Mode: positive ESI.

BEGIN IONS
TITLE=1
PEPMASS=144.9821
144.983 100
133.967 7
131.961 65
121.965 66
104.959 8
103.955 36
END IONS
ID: Likely iron adduct ion: FeC3H7NO2+. Estimated probability 0.95. It comes off at 8.0 min.

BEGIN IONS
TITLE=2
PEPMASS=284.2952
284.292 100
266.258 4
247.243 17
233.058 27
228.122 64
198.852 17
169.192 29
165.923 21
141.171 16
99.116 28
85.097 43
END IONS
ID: Best ion formula, uncertain: C18H38NO+. It comes off at 8.1 min.

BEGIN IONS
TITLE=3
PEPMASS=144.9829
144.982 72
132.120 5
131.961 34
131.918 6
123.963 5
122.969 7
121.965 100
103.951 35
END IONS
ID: Composition C5H2N2NaS+; not identified further. This scan alone may not settle the call. Some main peaks are unassigned, so the spectrum may be mixed. It comes off at 8.1 min.

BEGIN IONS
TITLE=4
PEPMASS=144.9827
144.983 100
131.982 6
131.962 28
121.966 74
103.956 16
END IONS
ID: Composition C5H2N2NaS+; not identified further. This scan alone may not settle the call. Some main peaks are unassigned, so the spectrum may be mixed. It comes off at 8.3 min.

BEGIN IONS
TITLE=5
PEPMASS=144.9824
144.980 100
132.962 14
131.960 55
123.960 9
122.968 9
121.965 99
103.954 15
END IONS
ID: Likely chromium adduct ion: CrC2H7NO3+. Estimated probability 0.86. It comes off at 8.3 min.

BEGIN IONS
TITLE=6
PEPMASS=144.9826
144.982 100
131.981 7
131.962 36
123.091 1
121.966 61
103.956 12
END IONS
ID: Likely chromium adduct ion: CrC2H7NO3+. Estimated probability 0.86. It comes off at 8.4 min.

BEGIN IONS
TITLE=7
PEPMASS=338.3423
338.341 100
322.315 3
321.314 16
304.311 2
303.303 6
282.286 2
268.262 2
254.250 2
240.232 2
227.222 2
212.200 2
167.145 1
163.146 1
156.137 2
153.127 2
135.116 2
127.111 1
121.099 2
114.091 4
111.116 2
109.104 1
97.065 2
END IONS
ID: A weak lead: FA 22:1 amide, C22H43NO, [M+H]+. Estimated probability 0.55. It comes off at 8.4 min.
Peak formulas, by exact mass: 338.341 = precursor; 321.314 = C22H41O+; 303.303 = C22H39+; 268.262 = C17H34NO+; 254.250 = C16H32NO+; 240.232 = C15H30NO+; 212.200 = C13H26NO+; 163.146 = C12H19+; 156.137 = C9H18NO+; 153.127 = C10H17O+; 135.116 = C10H15+; 127.111 = C8H15O+; 121.099 = C9H13+; 114.091 = C6H12NO+; 111.116 = C8H15+; 97.065 = C6H9O+

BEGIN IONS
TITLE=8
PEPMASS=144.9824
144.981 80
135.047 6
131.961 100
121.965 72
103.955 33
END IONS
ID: Likely iron adduct ion: FeC3H7NO2+. Estimated probability 0.95. It comes off at 8.4 min.

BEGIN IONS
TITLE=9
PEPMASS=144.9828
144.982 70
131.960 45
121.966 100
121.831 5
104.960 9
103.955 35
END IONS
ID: Best ion formula, uncertain: C5H2N2NaS+. This scan alone may not settle the call. Some main peaks are unassigned, so the spectrum may be mixed. It comes off at 8.5 min.

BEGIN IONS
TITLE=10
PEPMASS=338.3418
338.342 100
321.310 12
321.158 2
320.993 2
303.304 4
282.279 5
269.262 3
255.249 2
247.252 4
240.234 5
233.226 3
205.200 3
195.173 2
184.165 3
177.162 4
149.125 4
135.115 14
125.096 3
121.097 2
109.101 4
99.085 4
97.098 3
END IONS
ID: C22H44NO+; most likely C22H43NO as [M+H]+. No structure assigned. It comes off at 8.5 min.

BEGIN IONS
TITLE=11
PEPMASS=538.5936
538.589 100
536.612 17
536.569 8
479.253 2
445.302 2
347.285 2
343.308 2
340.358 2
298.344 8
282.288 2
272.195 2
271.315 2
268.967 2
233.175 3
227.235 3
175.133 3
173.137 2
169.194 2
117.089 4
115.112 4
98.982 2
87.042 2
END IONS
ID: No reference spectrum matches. No confident formula. Fragments with one fitting formula: 169.194 C12H25+, 87.042 C4H7O2+. It comes off at 8.5 min.

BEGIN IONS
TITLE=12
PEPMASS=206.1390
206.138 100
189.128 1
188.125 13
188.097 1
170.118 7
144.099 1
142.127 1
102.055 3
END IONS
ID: Composition C9H20NO4+; not identified further. This scan alone may not settle the call. It comes off at 8.5 min.

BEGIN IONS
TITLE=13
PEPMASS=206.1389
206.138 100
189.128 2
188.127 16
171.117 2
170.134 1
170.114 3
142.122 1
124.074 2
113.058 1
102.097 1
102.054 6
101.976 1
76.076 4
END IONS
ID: [M+H]+ of C9H19NO4, probably Dexpanthenol, CC(C)(CO)C(O)C(=O)NCCCO. Class: Fatty Acyls. Estimated probability 0.80. It comes off at 8.6 min.
Ranked candidates for C9H19NO4 [M+H]+: 80% Dexpanthenol, CC(C)(CO)C(O)C(=O)NCCCO; 20% something else
Peak formulas, by exact mass: 206.138 = precursor; 188.127 = C9H18NO3+; 142.122 = C8H16NO+; 113.058 = C6H9O2+; 102.054 = C4H8NO2+; 76.076 = C3H10NO+

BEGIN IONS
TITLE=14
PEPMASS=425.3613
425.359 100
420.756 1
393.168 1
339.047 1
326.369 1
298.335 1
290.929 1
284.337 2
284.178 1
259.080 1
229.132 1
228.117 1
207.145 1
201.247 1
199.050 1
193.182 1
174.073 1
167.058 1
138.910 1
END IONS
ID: Composition C24H50NaO4+; not identified further. This ion alone may not settle the call. It comes off at 8.6 min.

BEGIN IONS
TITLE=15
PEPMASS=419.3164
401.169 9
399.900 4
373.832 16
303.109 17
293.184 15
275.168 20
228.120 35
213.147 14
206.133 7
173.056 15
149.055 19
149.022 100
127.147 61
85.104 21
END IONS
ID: C26H43O4+; most likely C26H42O4 as [M+H]+. No structure assigned. Class: Benzene and substituted derivatives. Estimated probability 0.85. It comes off at 8.8 min.
Ranked candidates for C26H42O4 [M+H]+: 34% Diisononyl phthalate, CC(C)CCCCCCOC(=O)c1ccccc1C(=O)OCCCCCCC(C)C; 66% something else
Peak formulas, by exact mass: 213.147 = C12H21O3+; 149.022 = C8H5O3+; 127.147 = C9H19+

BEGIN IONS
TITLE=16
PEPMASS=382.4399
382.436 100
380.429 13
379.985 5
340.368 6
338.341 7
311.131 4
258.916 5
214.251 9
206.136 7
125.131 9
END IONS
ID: Best ion formula, uncertain: C26H56N+. This scan alone may not settle the call. It comes off at 8.8 min.

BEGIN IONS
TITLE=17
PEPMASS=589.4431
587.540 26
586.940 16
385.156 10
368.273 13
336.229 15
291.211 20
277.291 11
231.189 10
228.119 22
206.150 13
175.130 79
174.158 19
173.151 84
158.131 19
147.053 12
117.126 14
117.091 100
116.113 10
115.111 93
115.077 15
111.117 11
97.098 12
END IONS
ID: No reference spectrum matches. No confident formula. Fragments with one fitting formula: 174.158 C8H20N3O+, 117.126 C7H17O+, 111.117 C8H15+. It comes off at 8.9 min.

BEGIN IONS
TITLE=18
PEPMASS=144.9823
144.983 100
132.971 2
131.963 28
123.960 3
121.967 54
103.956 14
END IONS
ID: Likely chromium adduct ion: CrC2H7NO3+. Estimated probability 0.86. It comes off at 8.9 min.

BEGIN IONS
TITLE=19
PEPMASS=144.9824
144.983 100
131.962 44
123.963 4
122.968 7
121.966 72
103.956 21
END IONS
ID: Best ion formula, uncertain: C5H2N2NaS+. This scan alone may not settle the call. Some main peaks are unassigned, so the spectrum may be mixed. It comes off at 9.0 min.

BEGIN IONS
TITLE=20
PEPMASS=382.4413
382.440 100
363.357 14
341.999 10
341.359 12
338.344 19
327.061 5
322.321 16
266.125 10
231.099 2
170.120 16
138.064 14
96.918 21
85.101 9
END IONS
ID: Best ion formula, uncertain: C26H56N+. This scan alone may not settle the call. It comes off at 9.0 min.

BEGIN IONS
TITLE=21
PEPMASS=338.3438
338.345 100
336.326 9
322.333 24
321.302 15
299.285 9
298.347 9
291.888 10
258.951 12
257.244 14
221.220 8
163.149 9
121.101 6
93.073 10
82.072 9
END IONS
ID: Best ion formula, uncertain: C22H44NO+. This scan alone may not settle the call. It comes off at 9.0 min.

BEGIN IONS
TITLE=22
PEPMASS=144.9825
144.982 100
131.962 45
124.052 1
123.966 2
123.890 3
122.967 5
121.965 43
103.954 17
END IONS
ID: Best ion formula, uncertain: C5H2N2NaS+. This scan alone may not settle the call. Some main peaks are unassigned, so the spectrum may be mixed. It comes off at 9.0 min.

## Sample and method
Species: Homo sapiens
Acquired on: maXis
Preparation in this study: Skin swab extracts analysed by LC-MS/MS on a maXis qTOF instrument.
Material: skin swab extract
Data set: skin swabs
Keywords: skin swabs, lesions
